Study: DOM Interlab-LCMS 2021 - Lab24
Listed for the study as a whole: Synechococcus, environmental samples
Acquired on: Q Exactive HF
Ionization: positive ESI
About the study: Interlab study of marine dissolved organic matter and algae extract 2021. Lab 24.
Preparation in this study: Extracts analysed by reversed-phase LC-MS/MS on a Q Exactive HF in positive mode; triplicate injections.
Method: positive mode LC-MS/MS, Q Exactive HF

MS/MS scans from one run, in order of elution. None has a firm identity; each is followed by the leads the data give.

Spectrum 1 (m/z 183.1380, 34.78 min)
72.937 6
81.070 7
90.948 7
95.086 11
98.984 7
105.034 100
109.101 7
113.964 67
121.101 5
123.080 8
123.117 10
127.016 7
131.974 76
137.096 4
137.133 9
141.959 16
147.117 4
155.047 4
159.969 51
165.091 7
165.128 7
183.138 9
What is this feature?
Ion C11H19O2+, likely [M+H]+ of C11H18O2; structure open. Much of the strong signal is not assigned to this ion.

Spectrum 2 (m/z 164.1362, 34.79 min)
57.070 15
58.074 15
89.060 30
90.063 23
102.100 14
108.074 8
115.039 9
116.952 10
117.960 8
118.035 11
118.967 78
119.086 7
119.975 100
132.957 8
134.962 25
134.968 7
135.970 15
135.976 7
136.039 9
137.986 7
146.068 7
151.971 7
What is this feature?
Unassigned.

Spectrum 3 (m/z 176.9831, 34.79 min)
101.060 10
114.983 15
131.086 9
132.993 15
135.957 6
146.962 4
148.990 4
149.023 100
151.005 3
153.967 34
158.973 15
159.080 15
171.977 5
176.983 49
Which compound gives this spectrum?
Precursor loses H2O to 158.973, CO2 to 132.993.
